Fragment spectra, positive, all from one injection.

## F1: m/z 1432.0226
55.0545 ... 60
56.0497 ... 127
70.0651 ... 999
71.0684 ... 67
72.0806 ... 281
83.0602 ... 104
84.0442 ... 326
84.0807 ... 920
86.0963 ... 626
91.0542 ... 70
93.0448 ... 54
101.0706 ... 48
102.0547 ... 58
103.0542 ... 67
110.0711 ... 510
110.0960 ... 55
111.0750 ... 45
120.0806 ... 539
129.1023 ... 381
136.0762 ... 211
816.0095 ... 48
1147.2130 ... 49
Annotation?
Low-mass fragments fit 129.1023 C6H13N2O+, 120.0806 C8H10N+, 110.0960 C7H12N+, 110.0711 C5H8N3+, 103.0542 C8H7+, 102.0547 C4H8NO2+, 93.0448 C5H5N2+, 91.0542 C7H7+, 86.0963 C5H12N+, 84.0807 C5H10N+, 84.0442 C4H6NO+, 83.0602 C4H7N2+, 72.0806 C4H10N+, 70.0651 C4H8N+, 56.0497 C3H6N+, 55.0545 C4H7+. Observed at 359 s.

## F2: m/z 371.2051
55.0180 ... 26
55.0544 ... 168 "C4H7+"
67.0543 ... 43 "C5H7+"
69.0699 ... 378 "C5H9+"
79.0541 ... 84 "C6H7+"
81.0699 ... 53 "C6H9+"
83.0854 ... 175 "C6H11+"
97.1012 ... 309 "C7H13+"
107.0855 ... 69 "C8H11+"
125.0960 ... 263 "C8H13O+"
189.1116 ... 135 "C9H17O4+"
257.1469 ... 50
257.1744 ... 999 "C14H25O4+"
What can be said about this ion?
Tentative composition C19H31O7+. This ion alone may not settle the call. Estimated probability 0.53. Observed at 359 s.

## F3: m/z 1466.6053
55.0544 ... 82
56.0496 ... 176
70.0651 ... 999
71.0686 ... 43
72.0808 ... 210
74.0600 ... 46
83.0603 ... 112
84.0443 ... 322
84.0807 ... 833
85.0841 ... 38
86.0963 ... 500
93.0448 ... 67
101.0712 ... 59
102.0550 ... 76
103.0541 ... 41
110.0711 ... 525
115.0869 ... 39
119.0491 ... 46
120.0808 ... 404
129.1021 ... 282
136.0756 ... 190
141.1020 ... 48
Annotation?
Low-mass fragments fit 136.0756 C8H10NO+, 129.1021 C6H13N2O+, 120.0808 C8H10N+, 110.0711 C5H8N3+, 102.0550 C4H8NO2+, 101.0712 C4H9N2O+, 93.0448 C5H5N2+, 86.0963 C5H12N+, 84.0807 C5H10N+, 84.0443 C4H6NO+, 83.0603 C4H7N2+, 72.0808 C4H10N+, 70.0651 C4H8N+, 56.0496 C3H6N+, 55.0544 C4H7+. Observed at 360 s.

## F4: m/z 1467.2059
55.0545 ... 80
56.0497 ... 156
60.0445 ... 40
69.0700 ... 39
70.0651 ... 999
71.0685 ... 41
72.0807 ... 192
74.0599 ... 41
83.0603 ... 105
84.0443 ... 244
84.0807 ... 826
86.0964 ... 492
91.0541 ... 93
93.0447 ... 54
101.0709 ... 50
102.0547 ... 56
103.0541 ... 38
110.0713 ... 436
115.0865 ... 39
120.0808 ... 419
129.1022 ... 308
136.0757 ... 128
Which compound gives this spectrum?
Low-mass fragments fit 136.0757 C8H10NO+, 129.1022 C6H13N2O+, 120.0808 C8H10N+, 110.0713 C5H8N3+, 102.0547 C4H8NO2+, 101.0709 C4H9N2O+, 93.0447 C5H5N2+, 91.0541 C7H7+, 86.0964 C5H12N+, 84.0807 C5H10N+, 84.0443 C4H6NO+, 83.0603 C4H7N2+, 72.0807 C4H10N+, 70.0651 C4H8N+, 56.0497 C3H6N+, 55.0545 C4H7+. Observed at 360 s.

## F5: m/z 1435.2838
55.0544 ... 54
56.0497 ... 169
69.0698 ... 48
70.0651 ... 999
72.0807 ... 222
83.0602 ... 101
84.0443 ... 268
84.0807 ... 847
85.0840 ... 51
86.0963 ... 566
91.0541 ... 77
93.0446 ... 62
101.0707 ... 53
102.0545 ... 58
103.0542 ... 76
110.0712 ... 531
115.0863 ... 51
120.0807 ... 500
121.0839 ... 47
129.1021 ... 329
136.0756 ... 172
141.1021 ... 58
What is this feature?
Low-mass fragments fit 141.1021 C7H13N2O+, 136.0756 C8H10NO+, 129.1021 C6H13N2O+, 120.0807 C8H10N+, 115.0863 C5H11N2O+, 110.0712 C5H8N3+, 103.0542 C8H7+, 102.0545 C4H8NO2+, 101.0707 C4H9N2O+, 93.0446 C5H5N2+, 91.0541 C7H7+, 86.0963 C5H12N+, 84.0807 C5H10N+, 84.0443 C4H6NO+, 83.0602 C4H7N2+, 72.0807 C4H10N+, 70.0651 C4H8N+, 56.0497 C3H6N+, 55.0544 C4H7+. Observed at 360 s.

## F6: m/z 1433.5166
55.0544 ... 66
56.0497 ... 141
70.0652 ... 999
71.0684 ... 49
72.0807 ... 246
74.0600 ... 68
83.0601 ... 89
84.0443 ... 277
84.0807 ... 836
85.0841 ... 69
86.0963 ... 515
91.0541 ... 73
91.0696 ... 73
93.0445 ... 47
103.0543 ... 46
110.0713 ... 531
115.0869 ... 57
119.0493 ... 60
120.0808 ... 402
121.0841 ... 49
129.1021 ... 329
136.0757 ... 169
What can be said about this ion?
Low-mass fragments fit 136.0757 C8H10NO+, 129.1021 C6H13N2O+, 120.0808 C8H10N+, 115.0869 C5H11N2O+, 110.0713 C5H8N3+, 91.0541 C7H7+, 86.0963 C5H12N+, 84.0807 C5H10N+, 84.0443 C4H6NO+, 83.0601 C4H7N2+, 74.0600 C3H8NO+, 72.0807 C4H10N+, 70.0652 C4H8N+, 56.0497 C3H6N+, 55.0544 C4H7+. Observed at 360 s.

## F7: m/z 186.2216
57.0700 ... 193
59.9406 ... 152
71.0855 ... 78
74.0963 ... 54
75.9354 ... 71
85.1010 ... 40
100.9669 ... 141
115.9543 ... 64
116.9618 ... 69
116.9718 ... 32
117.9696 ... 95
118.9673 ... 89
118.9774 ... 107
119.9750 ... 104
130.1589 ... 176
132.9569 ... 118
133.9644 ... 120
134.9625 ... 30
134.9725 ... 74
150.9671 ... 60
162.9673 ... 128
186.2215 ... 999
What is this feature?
Ion formula C12H28N+; adduct and structure open. Observed at 362 s.

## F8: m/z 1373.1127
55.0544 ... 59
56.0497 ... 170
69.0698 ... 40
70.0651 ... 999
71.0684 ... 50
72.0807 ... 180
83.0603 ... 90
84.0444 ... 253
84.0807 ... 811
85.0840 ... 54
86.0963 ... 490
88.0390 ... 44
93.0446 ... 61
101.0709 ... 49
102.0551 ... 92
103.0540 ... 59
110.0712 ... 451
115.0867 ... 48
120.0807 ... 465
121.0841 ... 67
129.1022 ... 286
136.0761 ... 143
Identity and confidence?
Low-mass fragments fit 136.0761 C8H10NO+, 129.1022 C6H13N2O+, 120.0807 C8H10N+, 110.0712 C5H8N3+, 103.0540 C8H7+, 102.0551 C4H8NO2+, 93.0446 C5H5N2+, 86.0963 C5H12N+, 84.0807 C5H10N+, 84.0444 C4H6NO+, 83.0603 C4H7N2+, 72.0807 C4H10N+, 70.0651 C4H8N+, 56.0497 C3H6N+, 55.0544 C4H7+. Observed at 363 s.

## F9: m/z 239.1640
55.0545 ... 49 "C4H7+"
67.0542 ... 101 "C5H7+"
72.0444 ... 104
79.0542 ... 72 "C6H7+"
81.0697 ... 132 "C6H9+"
91.0541 ... 90 "C7H7+"
93.0701 ... 112 "C7H9+"
95.0855 ... 115 "C7H11+"
97.0648 ... 163 "C6H9O+"
105.0698 ... 150 "C8H9+"
109.1012 ... 65 "C8H13+"
111.0442 ... 181 "C6H7O2+"
119.0855 ... 212 "C9H11+"
123.0802 ... 112 "C8H11O+"
133.1010 ... 83 "C10H13+"
151.0752 ... 87 "C9H11O2+"
175.1479 ... 223 "C13H19+"
185.1321 ... 53 "C14H17+"
193.1587 ... 522 "C13H21O+"
203.1431 ... 58 "C14H19O+"
221.1533 ... 999 "C14H21O2+"
221.1750 ... 51
What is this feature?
Tentatively 3,4-Dimethyl-5-pentyl-2-furanpropanoic acid, CCCCCc1oc(CCC(=O)O)c(C)c1C (C14H22O3, [M+H]+). Estimated probability 0.57. Observed at 364 s.
Possible structures for C14H22O3 [M+H]+ (probability): 3,4-Dimethyl-5-pentyl-2-furanpropanoic acid, CCCCCc1oc(CCC(=O)O)c(C)c1C: 0.57; none of these: 0.43

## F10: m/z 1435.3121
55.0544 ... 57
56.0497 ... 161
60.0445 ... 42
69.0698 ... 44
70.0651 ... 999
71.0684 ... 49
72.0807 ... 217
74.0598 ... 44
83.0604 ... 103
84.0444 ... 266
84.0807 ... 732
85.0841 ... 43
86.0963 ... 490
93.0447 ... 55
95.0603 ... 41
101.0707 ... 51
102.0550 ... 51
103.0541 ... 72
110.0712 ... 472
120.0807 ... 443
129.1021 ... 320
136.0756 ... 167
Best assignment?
Low-mass fragments fit 136.0756 C8H10NO+, 129.1021 C6H13N2O+, 120.0807 C8H10N+, 110.0712 C5H8N3+, 103.0541 C8H7+, 102.0550 C4H8NO2+, 101.0707 C4H9N2O+, 93.0447 C5H5N2+, 86.0963 C5H12N+, 84.0807 C5H10N+, 84.0444 C4H6NO+, 83.0604 C4H7N2+, 72.0807 C4H10N+, 70.0651 C4H8N+, 56.0497 C3H6N+, 55.0544 C4H7+. Observed at 365 s.

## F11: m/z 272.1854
55.0544 ... 141 "C4H7+"
57.0700 ... 91 "C4H9+"
67.0542 ... 369 "C5H7+"
69.0699 ... 199 "C5H9+"
76.0393 ... 504 "C2H6NO2+"
79.0542 ... 54 "C6H7+"
81.0698 ... 717 "C6H9+"
83.0855 ... 85 "C6H11+"
86.0599 ... 130 "C4H8NO+"
93.0696 ... 88 "C7H9+"
95.0854 ... 999 "C7H11+"
100.0755 ... 215 "C5H10NO+"
109.1011 ... 103 "C8H13+"
119.0854 ... 71 "C9H11+"
137.1323 ... 425 "C10H17+"
155.1429 ... 360 "C10H19O+"
161.1322 ... 119 "C12H17+"
179.1424 ... 77 "C12H19O+"
254.1746 ... 204 "C14H24NO3+"
254.2110 ... 304
254.2473 ... 818
272.1853 ... 556 "precursor"
What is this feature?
A weak lead: FA 12:1;O amide of glycine, C14H25NO4, [M+H]+. Estimated probability 0.63. Observed at 365 s.

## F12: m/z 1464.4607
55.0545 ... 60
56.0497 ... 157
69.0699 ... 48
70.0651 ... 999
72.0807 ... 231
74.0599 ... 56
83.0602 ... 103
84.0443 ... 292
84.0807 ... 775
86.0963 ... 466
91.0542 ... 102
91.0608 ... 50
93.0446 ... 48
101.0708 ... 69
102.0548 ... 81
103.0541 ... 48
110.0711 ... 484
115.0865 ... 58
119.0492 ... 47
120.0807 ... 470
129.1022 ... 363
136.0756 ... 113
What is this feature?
Low-mass fragments fit 136.0756 C8H10NO+, 129.1022 C6H13N2O+, 120.0807 C8H10N+, 115.0865 C5H11N2O+, 110.0711 C5H8N3+, 102.0548 C4H8NO2+, 101.0708 C4H9N2O+, 91.0542 C7H7+, 86.0963 C5H12N+, 84.0807 C5H10N+, 84.0443 C4H6NO+, 83.0602 C4H7N2+, 74.0599 C3H8NO+, 72.0807 C4H10N+, 70.0651 C4H8N+, 56.0497 C3H6N+, 55.0545 C4H7+. Observed at 365 s.

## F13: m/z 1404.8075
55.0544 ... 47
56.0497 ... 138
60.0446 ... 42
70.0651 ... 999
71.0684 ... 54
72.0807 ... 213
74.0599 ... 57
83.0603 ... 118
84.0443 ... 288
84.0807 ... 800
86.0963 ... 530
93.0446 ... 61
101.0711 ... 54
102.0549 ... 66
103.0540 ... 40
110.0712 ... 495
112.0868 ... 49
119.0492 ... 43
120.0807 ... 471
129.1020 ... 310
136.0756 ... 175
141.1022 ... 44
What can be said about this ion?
Low-mass fragments fit 136.0756 C8H10NO+, 129.1020 C6H13N2O+, 120.0807 C8H10N+, 110.0712 C5H8N3+, 102.0549 C4H8NO2+, 101.0711 C4H9N2O+, 93.0446 C5H5N2+, 86.0963 C5H12N+, 84.0807 C5H10N+, 84.0443 C4H6NO+, 83.0603 C4H7N2+, 74.0599 C3H8NO+, 72.0807 C4H10N+, 70.0651 C4H8N+, 56.0497 C3H6N+. Observed at 365 s.

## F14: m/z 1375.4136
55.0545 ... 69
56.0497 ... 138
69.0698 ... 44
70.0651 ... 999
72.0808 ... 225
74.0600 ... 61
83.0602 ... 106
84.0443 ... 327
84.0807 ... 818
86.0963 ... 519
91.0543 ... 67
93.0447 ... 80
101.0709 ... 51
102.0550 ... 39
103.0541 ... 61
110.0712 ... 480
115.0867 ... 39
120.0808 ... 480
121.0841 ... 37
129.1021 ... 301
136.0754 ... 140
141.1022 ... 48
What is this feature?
Low-mass fragments fit 136.0754 C8H10NO+, 129.1021 C6H13N2O+, 120.0808 C8H10N+, 110.0712 C5H8N3+, 103.0541 C8H7+, 101.0709 C4H9N2O+, 93.0447 C5H5N2+, 91.0543 C7H7+, 86.0963 C5H12N+, 84.0807 C5H10N+, 84.0443 C4H6NO+, 83.0602 C4H7N2+, 74.0600 C3H8NO+, 72.0808 C4H10N+, 70.0651 C4H8N+, 56.0497 C3H6N+, 55.0545 C4H7+. Observed at 366 s.

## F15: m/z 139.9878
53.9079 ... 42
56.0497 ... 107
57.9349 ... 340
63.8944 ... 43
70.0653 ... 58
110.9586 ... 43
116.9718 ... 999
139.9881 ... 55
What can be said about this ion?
Reads as inorganic or metal-containing ion. Estimated probability 0.80. Observed at 367 s.

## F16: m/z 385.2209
55.0545 ... 313 "C4H7+"
67.0543 ... 94 "C5H7+"
69.0334 ... 37
69.0699 ... 484 "C5H9+"
79.0541 ... 65 "C6H7+"
81.0697 ... 61 "C6H9+"
83.0490 ... 87 "C5H7O+"
83.0854 ... 182 "C6H11+"
93.0699 ... 43 "C7H9+"
97.1011 ... 364 "C7H13+"
101.0596 ... 93 "C5H9O2+"
107.0856 ... 86 "C8H11+"
111.0439 ... 91 "C6H7O2+"
125.0961 ... 327 "C8H13O+"
129.0546 ... 70 "C6H9O3+"
147.0650 ... 31
189.1119 ... 314 "C9H17O4+"
215.1278 ... 53 "C11H19O4+"
221.1532 ... 28
239.1628 ... 41
257.1744 ... 999 "C14H25O4+"
385.2216 ... 211 "precursor"
What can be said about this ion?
Tentative composition C20H33O7+. This ion alone may not settle the call. Estimated probability 0.79. Observed at 367 s.

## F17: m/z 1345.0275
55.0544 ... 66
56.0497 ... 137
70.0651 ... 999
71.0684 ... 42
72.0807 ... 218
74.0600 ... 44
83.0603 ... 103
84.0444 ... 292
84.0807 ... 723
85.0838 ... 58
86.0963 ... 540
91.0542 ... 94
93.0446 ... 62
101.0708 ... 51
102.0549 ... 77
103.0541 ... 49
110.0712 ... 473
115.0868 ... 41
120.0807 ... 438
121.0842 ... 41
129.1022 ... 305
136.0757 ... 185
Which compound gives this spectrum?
Low-mass fragments fit 136.0757 C8H10NO+, 129.1022 C6H13N2O+, 120.0807 C8H10N+, 110.0712 C5H8N3+, 102.0549 C4H8NO2+, 101.0708 C4H9N2O+, 93.0446 C5H5N2+, 91.0542 C7H7+, 86.0963 C5H12N+, 84.0807 C5H10N+, 84.0444 C4H6NO+, 83.0603 C4H7N2+, 72.0807 C4H10N+, 70.0651 C4H8N+, 56.0497 C3H6N+, 55.0544 C4H7+. Observed at 368 s.

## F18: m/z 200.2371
53.0024 ... 8
55.9346 ... 44
57.0701 ... 221 "C4H9+"
71.0855 ... 107 "C5H11+"
72.9370 ... 16
85.1012 ... 45 "C6H13+"
88.9682 ... 10
90.9476 ... 8
98.1248 ... 5
107.9507 ... 6
114.9714 ... 13
125.9613 ... 11
128.9504 ... 37
135.9453 ... 14
146.9613 ... 62
153.9557 ... 26
158.9617 ... 11
159.1566 ... 10
176.9716 ... 23
200.2372 ... 999 "precursor"
Which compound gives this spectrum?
Ion formula C13H30N+; adduct and structure open. Class: Organonitrogen compounds. A better scan would help confirm this. Estimated probability 0.96. Observed at 368 s.

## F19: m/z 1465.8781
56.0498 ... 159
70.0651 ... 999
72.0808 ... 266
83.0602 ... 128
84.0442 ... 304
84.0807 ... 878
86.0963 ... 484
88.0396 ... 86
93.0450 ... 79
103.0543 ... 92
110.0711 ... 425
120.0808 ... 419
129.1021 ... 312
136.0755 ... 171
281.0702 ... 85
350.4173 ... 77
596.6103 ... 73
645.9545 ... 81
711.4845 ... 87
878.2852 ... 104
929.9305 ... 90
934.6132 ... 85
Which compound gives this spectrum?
Low-mass fragments fit 136.0755 C8H10NO+, 129.1021 C6H13N2O+, 120.0808 C8H10N+, 110.0711 C5H8N3+, 103.0543 C8H7+, 93.0450 C5H5N2+, 88.0396 C3H6NO2+, 86.0963 C5H12N+, 84.0807 C5H10N+, 84.0442 C4H6NO+, 83.0602 C4H7N2+, 72.0808 C4H10N+, 70.0651 C4H8N+, 56.0498 C3H6N+. Observed at 368 s.

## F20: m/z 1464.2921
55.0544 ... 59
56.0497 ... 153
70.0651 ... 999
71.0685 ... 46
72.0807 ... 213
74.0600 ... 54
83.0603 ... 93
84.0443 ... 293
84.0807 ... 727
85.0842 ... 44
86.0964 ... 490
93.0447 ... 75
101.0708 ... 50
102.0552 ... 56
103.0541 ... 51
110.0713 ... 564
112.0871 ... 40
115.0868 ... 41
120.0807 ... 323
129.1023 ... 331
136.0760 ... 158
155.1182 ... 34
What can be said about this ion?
Low-mass fragments fit 136.0760 C8H10NO+, 129.1023 C6H13N2O+, 120.0807 C8H10N+, 110.0713 C5H8N3+, 103.0541 C8H7+, 102.0552 C4H8NO2+, 93.0447 C5H5N2+, 86.0964 C5H12N+, 84.0807 C5H10N+, 84.0443 C4H6NO+, 83.0603 C4H7N2+, 74.0600 C3H8NO+, 72.0807 C4H10N+, 70.0651 C4H8N+, 56.0497 C3H6N+, 55.0544 C4H7+. Observed at 369 s.

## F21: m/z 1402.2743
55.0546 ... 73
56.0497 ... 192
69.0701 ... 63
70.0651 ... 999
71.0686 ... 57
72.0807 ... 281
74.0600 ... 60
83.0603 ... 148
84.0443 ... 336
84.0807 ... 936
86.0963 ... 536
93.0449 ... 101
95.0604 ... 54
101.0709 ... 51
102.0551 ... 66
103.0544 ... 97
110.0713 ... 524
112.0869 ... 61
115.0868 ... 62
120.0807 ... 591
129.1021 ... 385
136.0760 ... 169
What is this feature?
Low-mass fragments fit 136.0760 C8H10NO+, 129.1021 C6H13N2O+, 120.0807 C8H10N+, 115.0868 C5H11N2O+, 112.0869 C5H10N3+, 110.0713 C5H8N3+, 103.0544 C8H7+, 102.0551 C4H8NO2+, 101.0709 C4H9N2O+, 95.0604 C5H7N2+, 93.0449 C5H5N2+, 86.0963 C5H12N+, 84.0807 C5H10N+, 84.0443 C4H6NO+, 83.0603 C4H7N2+, 74.0600 C3H8NO+, 72.0807 C4H10N+, 70.0651 C4H8N+, 69.0701 C5H9+, 56.0497 C3H6N+, 55.0546 C4H7+. Observed at 370 s.

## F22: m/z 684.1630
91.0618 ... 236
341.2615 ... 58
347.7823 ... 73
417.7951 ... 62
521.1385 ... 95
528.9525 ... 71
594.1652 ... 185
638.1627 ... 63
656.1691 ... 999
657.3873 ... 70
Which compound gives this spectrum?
Mass differences fit CO to 656.1691. Observed at 372 s.

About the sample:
Sample origin: Mus musculus
MS platform: Q Exactive
Study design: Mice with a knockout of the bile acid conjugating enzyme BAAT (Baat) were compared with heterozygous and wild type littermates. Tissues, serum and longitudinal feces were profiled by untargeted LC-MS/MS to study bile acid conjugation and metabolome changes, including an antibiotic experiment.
This injection: genotype: wild type; extract: 70% methanol; material: blood serum
Data set: BAAT knockout mouse metabolome
Keywords: Mouse, bile acid, BAAT
Accession: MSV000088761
